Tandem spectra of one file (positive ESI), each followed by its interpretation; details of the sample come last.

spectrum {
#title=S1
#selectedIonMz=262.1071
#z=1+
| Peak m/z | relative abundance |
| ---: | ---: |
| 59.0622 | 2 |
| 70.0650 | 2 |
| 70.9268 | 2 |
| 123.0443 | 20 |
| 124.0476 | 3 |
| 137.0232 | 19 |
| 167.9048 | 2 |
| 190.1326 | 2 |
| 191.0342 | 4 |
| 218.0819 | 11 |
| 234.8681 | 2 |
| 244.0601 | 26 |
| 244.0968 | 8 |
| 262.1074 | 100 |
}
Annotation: Tentative composition C14H16NO4+. (p = 0.67). RT = 129 s.
Annotated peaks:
262.1074 = C14H16NO4+ precursor
244.0968 = C14H14NO3+ loss of H2O
218.0819 = C12H12NO3+ loss of C2H4O
191.0342 = C10H7O4+ loss of C4H9N
137.0232 = C7H5O3+ loss of C7H11NO
123.0443 = C7H7O2+ loss of C7H9NO2
70.0650 = C4H8N+ loss of C10H8O4

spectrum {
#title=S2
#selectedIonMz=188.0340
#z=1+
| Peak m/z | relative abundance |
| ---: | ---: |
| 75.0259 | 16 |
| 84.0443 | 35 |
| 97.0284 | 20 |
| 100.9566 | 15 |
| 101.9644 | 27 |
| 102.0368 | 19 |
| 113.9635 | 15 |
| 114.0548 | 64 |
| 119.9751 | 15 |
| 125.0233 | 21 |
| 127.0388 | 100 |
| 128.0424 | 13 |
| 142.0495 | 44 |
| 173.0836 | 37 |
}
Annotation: Tentative composition C10H6NO3+. Another ion of the same compound would help confirm this. Some main peaks are unassigned, so the spectrum may be mixed. RT = 130 s

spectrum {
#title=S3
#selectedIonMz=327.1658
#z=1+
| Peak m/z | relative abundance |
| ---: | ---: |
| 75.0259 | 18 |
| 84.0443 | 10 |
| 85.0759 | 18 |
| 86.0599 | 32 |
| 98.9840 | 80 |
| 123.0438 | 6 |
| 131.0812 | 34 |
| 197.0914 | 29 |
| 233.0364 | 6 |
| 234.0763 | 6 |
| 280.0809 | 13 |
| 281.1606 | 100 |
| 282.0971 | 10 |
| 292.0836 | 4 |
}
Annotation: C14H23N4O5+; most likely C14H22N4O5 as [M+H]+. No structure assigned. (p = 0.74). RT = 132 s.
Annotated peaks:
281.1606 = C13H21N4O3+ loss of CH2O2
234.0763 = C12H12NO4+ loss of C2H11N3O
197.0914 = C9H13N2O3+ loss of C5H10N2O2
131.0812 = C5H11N2O2+ loss of C9H12N2O3
123.0438 = C7H7O2+
86.0599 = C4H8NO+
85.0759 = C4H9N2+
84.0443 = C4H6NO+

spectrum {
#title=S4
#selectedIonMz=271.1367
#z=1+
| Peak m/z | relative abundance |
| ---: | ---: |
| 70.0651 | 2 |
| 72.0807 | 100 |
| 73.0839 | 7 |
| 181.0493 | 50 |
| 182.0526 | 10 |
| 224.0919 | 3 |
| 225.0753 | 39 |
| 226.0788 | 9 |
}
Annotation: C13H20NO5+; most likely C13H19NO5 as [M+H]+. No structure assigned. Class: Benzene and substituted derivatives. What was isolated is the M+1 isotope of that ion. (p = 0.86). RT = 133 s

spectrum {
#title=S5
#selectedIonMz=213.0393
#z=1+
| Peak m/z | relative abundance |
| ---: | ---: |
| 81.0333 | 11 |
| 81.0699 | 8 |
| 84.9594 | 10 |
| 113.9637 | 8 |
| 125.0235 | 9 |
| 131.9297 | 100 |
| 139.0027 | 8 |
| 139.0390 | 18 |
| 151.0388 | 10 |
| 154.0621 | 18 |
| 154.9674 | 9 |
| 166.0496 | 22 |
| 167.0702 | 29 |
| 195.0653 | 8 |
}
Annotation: Composition C9H9O6+; not identified further. This scan alone may not settle the call. Some main peaks are unassigned, so the spectrum may be mixed. RT = 134 s

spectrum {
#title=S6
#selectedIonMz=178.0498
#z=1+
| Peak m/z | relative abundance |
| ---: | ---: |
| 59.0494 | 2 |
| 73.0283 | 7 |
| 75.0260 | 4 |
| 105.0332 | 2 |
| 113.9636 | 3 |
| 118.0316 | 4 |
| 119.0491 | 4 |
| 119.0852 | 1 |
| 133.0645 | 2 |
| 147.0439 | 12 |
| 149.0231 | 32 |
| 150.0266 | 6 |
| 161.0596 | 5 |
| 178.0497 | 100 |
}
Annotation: Candidate ion formulas, none certain: C9H8NO3+ 0.67. Under C9H8NO3+: peaks explained: 149.0231 C8H5O3+, 119.0491 C8H7O+, 105.0332 C7H5O+, 73.0283 C3H5O2+. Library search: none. RT = 135 s

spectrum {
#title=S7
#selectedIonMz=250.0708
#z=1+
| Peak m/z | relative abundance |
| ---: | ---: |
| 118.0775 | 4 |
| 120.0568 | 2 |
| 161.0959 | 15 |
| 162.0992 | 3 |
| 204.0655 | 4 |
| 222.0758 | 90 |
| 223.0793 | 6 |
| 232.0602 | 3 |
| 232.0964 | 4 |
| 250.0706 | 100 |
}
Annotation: C12H12NO5+; most likely C12H11NO5 as [M+H]+. No structure assigned. (p = 0.84). RT = 136 s.
Annotated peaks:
250.0706 = C12H12NO5+ precursor
222.0758 = C11H12NO4+ loss of CO
204.0655 = C11H10NO3+ loss of CH2O2

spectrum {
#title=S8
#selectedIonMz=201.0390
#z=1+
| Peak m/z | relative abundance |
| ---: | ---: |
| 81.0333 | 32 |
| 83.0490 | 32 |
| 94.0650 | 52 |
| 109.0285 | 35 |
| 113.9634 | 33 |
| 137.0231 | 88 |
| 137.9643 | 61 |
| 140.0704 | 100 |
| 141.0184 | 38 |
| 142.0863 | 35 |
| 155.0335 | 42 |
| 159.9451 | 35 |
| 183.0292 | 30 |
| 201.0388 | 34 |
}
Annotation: C8H9O6+; most likely C8H8O6 as [M+H]+. No structure assigned. RT = 136 s

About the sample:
Listed for the study as a whole: Aspergillaceae sp., Meruliaceae sp.
Mass spectrometer: Q Exactive Plus
Preparation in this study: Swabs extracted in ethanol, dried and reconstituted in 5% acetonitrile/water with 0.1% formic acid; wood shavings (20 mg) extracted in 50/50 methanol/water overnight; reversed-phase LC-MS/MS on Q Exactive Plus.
Extract: 50/50 methanol/water
Material: unwetted wood shavings
Title: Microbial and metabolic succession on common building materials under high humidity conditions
Tags: metabolomics, built environment, wood
